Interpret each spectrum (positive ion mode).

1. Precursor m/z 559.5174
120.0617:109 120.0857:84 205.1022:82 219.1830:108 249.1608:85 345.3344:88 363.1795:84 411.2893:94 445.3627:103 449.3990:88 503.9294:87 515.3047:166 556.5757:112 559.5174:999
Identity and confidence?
Ion formula probably C34H68N2NaO2+. Another ion of the same compound would help confirm this. Observed at 10.4 min.

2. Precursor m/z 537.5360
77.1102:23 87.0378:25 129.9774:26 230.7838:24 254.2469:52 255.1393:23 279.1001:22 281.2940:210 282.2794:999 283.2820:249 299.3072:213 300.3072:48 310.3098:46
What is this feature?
Tentatively N-[2-(hexadecanoylamino)ethyl]hexadecanamide, CCCCCCCCCCCCCCCC(=O)NCCNC(=O)CCCCCCCCCCCCCCC or a related isomer (C34H68N2O2, [M+H]+). Class: Fatty Acyls. Observed at 10.5 min.
Possible structures for C34H68N2O2 [M+H]+ (probability): 0.65 N-[2-(hexadecanoylamino)ethyl]hexadecanamide, CCCCCCCCCCCCCCCC(=O)NCCNC(=O)CCCCCCCCCCCCCCC | 0.35 not listed
Peak assignments: m/z 254.2469 C16H32NO+ | m/z 281.2940 C18H37N2+ | m/z 282.2794 C18H36NO+ | m/z 299.3072 C18H39N2O+ | m/z 310.3098 C20H40NO+

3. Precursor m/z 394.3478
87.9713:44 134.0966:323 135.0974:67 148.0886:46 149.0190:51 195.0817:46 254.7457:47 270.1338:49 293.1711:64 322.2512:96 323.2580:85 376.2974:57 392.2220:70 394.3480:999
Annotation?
Tentatively DODPA, CC(C)(C)CC(C)(C)c1ccc(Nc2ccc(C(C)(C)CC(C)(C)C)cc2)cc1 or a related isomer (C28H43N, [M+H]+). Observed at 10.6 min.

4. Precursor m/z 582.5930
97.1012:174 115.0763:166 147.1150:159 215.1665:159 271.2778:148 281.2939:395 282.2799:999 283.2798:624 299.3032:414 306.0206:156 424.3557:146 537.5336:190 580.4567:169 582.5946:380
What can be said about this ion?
The ion is C36H76N3O2+. Another ion of the same compound would help confirm this. Observed at 10.6 min.

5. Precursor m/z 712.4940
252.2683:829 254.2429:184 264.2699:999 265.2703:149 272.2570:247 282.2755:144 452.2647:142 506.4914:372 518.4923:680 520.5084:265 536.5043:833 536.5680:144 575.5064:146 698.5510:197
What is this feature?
Tentative formulas, best first: C39H71NO8P+ 0.15. Observed at 10.7 min.

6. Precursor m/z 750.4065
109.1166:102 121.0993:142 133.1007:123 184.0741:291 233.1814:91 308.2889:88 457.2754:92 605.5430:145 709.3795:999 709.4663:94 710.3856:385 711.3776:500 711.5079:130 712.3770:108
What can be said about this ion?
By mass alone: 133.1007 C10H13+. Observed at 10.9 min.

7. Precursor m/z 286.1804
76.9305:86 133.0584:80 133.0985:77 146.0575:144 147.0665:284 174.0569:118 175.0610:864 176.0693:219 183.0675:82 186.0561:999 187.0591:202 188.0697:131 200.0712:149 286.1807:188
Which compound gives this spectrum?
Likely formula C18H23NO2 ([M+H]+, ion C18H24NO2+). Class: Quinolines and derivatives. Observed at 11.0 min.
Possible structures for C18H23NO2 [M+H]+ (probability): 0.20 1-hydroxy-2-(non-1-en-1-yl)quinolin-4-one, CCCCCCCC=Cc1cc(=O)c2ccccc2n1O | 0.10 1-hydroxy-2-[(E)-non-2-enyl]quinolin-4-one, CCCCCCC=CCc1cc(=O)c2ccccc2n1O | 0.70 not listed
Peak assignments: m/z 176.0693 C10H10NO2+ loss of C8H14 | m/z 188.0697 C11H10NO2+ loss of C7H14 | m/z 200.0712 C12H10NO2+ loss of C6H14 | m/z 286.1807 C18H24NO2+ precursor

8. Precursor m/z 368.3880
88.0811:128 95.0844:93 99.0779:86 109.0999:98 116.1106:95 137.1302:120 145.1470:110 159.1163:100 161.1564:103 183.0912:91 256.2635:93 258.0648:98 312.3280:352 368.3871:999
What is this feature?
Ion formula probably C24H50NO+. This scan alone may not settle the call. Observed at 11.0 min.

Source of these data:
Study organism: Homo sapiens
Instrument: maXis
Preparation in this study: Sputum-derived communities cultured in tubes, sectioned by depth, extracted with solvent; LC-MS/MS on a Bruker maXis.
Material: sputum culture section
Project: 3D WinCF Tubes
